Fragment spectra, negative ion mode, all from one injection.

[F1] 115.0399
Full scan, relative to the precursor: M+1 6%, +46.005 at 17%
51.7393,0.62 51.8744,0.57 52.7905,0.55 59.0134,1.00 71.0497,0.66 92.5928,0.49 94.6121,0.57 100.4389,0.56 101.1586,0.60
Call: Likely formula C5H8O3 ([M-H]-, ion C5H7O3-). Some main peaks are unassigned, so the spectrum may be mixed. Eluted at 875 s. Energy setting: 35.

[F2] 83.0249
65.0141,1.00[C3HN2- (loss of H2O)] 68.0012,0.97[C2N2O-•] 70.9000,0.84 83.0247,1.00[C3H3N2O- (precursor)]
Call: Tentative composition C3H3N2O-. Eluted at 876 s. Energy setting: 35.
Possible structures for C3H4N2O [M-H]- (probability): 1,3-Dihydroimidazol-2-one, O=c1[nH]cc[nH]1 0.26; none of these 0.74

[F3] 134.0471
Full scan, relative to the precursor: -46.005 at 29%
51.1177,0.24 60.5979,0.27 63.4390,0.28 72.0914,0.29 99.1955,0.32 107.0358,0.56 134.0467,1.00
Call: The ion is C5H4N5-. A better scan would help confirm this. Eluted at 876 s. Energy setting: 35.

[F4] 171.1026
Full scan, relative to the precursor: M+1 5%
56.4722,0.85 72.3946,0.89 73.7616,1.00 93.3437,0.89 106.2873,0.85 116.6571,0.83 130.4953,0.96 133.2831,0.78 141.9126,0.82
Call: Tentative composition C9H15O3-. A better scan would help confirm this. Some main peaks are unassigned, so the spectrum may be mixed. Eluted at 876 s. Energy setting: 35.

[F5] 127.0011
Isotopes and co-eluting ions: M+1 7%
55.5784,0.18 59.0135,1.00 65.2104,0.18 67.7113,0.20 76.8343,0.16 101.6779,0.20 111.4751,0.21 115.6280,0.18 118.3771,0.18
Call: The ion is C3H4NaO4-. Another ion of the same compound would help confirm this. Some main peaks are unassigned, so the spectrum may be mixed. Eluted at 877 s. Energy setting: 35.

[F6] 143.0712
59.0135,1.00[C2H3O2- (loss of C5H8O)] 80.9163,0.06
Call: Likely formula C7H12O3 ([M-H]-, ion C7H11O3-). The spectrum may be mixed. Eluted at 877 s. Energy setting: 35.

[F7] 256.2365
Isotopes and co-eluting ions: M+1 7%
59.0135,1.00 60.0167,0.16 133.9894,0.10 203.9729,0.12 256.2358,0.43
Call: The ion is C16H31O2-. The selected precursor is its M+1 isotope peak. Eluted at 877 s. Energy setting: 35.

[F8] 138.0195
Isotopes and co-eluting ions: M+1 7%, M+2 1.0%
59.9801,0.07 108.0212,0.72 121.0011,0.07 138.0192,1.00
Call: Likely formula C6H5NO3 ([M-H]-, ion C6H4NO3-). Eluted at 878 s. Energy setting: 35.

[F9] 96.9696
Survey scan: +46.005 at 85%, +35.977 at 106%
56.7861,0.08 60.9928,1.00[CHO3- (loss of HCl)] 73.8649,0.09 77.7298,0.08 78.9588,0.78[CClO2- (loss of H2O)]
Call: Tentative composition CH2ClO3-. A better scan would help confirm this. Eluted at 878 s. Energy setting: 35.

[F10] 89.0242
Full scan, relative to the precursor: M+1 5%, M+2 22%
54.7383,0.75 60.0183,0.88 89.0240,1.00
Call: The ion is C3H5O3-. A better scan would help confirm this. Some main peaks are unassigned, so the spectrum may be mixed. Eluted at 879 s. Energy setting: 35.

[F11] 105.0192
54.3104,0.01 59.0135,1.00[C2H3O2- (loss of CH2O2)] 60.3923,0.01 61.8117,0.01 74.1325,0.01
Call: The ion is C3H5O4-. A better scan would help confirm this. Eluted at 879 s. Energy setting: 35.

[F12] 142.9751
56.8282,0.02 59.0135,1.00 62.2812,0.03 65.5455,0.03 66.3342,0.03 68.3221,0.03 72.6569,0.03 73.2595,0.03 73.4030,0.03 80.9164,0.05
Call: Tentative composition C2H4ClO5-. Another ion of the same compound would help confirm this. The spectrum may be mixed. Eluted at 880 s. Energy setting: 35.

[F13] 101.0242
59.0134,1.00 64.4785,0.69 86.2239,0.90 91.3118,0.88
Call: The ion is C4H5O3-. A better scan would help confirm this. Some main peaks are unassigned, so the spectrum may be mixed. Eluted at 880 s. Energy setting: 35.

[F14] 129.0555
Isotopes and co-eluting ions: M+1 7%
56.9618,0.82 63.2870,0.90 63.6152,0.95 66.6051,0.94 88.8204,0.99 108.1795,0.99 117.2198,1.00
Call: The ion is C6H9O3-. A better scan would help confirm this. Some main peaks are unassigned, so the spectrum may be mixed. Eluted at 880 s. Energy setting: 35.

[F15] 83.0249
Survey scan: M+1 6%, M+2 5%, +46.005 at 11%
51.0820,0.36 65.0141,0.49[C3HN2- (loss of H2O)] 83.0246,1.00[C3H3N2O- (precursor)]
Call: Tentative composition C3H3N2O-. A better scan would help confirm this. Eluted at 881 s. Energy setting: 35.
Possible structures for C3H4N2O [M-H]- (probability): 1,3-Dihydroimidazol-2-one, O=c1[nH]cc[nH]1 0.18; none of these 0.82

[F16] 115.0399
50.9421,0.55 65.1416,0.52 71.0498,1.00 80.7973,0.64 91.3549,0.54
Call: The ion is C5H7O3-. A better scan would help confirm this. Some main peaks are unassigned, so the spectrum may be mixed. The spectrum may be mixed. Eluted at 881 s. Energy setting: 35.

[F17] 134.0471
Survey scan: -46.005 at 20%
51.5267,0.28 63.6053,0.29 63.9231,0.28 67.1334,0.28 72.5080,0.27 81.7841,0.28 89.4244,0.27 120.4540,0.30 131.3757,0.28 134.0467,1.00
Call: Tentative composition C5H4N5-. A better scan would help confirm this. Some main peaks are unassigned, so the spectrum may be mixed. Eluted at 881 s. Energy setting: 35.

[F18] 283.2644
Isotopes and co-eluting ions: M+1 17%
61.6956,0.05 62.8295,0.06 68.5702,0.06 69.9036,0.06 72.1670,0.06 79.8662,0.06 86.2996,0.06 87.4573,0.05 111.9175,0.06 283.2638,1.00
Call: The ion is C18H35O2-. A better scan would help confirm this. Eluted at 882 s. Energy setting: 35.

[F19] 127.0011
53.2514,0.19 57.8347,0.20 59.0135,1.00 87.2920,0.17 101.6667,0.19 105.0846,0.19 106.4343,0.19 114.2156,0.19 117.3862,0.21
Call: The ion is C3H4NaO4-. Another ion of the same compound would help confirm this. Some main peaks are unassigned, so the spectrum may be mixed. Eluted at 882 s. Energy setting: 35.

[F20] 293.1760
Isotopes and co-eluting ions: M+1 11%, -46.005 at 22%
61.9186,0.19 90.0483,0.19 99.0699,0.19 152.0743,0.17 165.2114,0.18 180.8187,0.23 220.1470,0.34[C14H20O2-•] 221.1547,1.00[C14H21O2- (loss of C3H4O2)] 236.1050,0.62[C13H16O4-•]
Call: The ion is C17H25O4-. A better scan would help confirm this. Eluted at 883 s. Energy setting: 35.

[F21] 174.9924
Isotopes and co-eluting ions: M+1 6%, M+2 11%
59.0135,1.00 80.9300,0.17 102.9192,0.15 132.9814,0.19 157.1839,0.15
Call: Precursor loses C2H2O to 132.9814. Formula: undetermined. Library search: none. Eluted at 883 s. Energy setting: 35.

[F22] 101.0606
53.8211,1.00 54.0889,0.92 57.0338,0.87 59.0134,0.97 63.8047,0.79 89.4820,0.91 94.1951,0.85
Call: Likely formula C5H10O2 ([M-H]-, ion C5H9O2-). Some main peaks are unassigned, so the spectrum may be mixed. The spectrum may be mixed. Eluted at 883 s. Energy setting: 35.

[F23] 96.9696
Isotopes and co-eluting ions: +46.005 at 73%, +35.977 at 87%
53.9985,0.10 54.0505,0.09 60.9928,1.00[CHO3- (loss of HCl)] 78.9587,0.94[CClO2- (loss of H2O)]
Call: Tentative composition CH2ClO3-. A better scan would help confirm this. Eluted at 884 s. Energy setting: 35.

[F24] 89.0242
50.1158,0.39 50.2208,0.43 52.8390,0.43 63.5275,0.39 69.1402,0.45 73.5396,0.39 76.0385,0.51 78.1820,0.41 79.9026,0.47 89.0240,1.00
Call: Tentative composition C3H5O3-. May be an in-source fragment. Some main peaks are unassigned, so the spectrum may be mixed. Eluted at 884 s. Energy setting: 35.

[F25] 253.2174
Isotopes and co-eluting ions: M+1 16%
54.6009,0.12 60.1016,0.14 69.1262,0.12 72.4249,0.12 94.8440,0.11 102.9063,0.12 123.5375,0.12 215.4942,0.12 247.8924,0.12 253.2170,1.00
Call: Tentative composition C16H29O2-. A better scan would help confirm this. Some main peaks are unassigned, so the spectrum may be mixed. Eluted at 884 s. Energy setting: 35.

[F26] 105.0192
59.0135,1.00[C2H3O2- (loss of CH2O2)] 62.9978,0.01 74.1718,0.01
Call: Tentative composition C3H5O4-. Eluted at 885 s. Energy setting: 35.

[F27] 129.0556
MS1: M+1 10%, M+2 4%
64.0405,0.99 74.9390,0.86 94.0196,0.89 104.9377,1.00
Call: The ion is C6H9O3-. A better scan would help confirm this. Some main peaks are unassigned, so the spectrum may be mixed. Eluted at 886 s. Energy setting: 35.

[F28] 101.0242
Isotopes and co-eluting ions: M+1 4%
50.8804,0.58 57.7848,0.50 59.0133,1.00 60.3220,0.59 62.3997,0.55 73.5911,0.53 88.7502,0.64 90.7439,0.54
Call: The ion is C4H5O3-. A better scan would help confirm this. Some main peaks are unassigned, so the spectrum may be mixed. Eluted at 886 s. Energy setting: 35.

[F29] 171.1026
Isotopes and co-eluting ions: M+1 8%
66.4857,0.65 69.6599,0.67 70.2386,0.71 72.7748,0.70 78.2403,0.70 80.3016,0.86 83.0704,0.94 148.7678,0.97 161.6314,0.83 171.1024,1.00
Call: Tentative composition C9H15O3-. A better scan would help confirm this. Some main peaks are unassigned, so the spectrum may be mixed. Eluted at 886 s. Energy setting: 35.

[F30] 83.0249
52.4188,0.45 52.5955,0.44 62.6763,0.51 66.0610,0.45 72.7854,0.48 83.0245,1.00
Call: Tentative composition C3H3N2O-. A better scan would help confirm this. Some main peaks are unassigned, so the spectrum may be mixed. Eluted at 886 s. Energy setting: 35.

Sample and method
Species: Vibrio cholerae
Acquired on: Thermo Fusion Orbitrap
Sample: material: bacterial cells; strain: N16961 background; method: hilic neg
Data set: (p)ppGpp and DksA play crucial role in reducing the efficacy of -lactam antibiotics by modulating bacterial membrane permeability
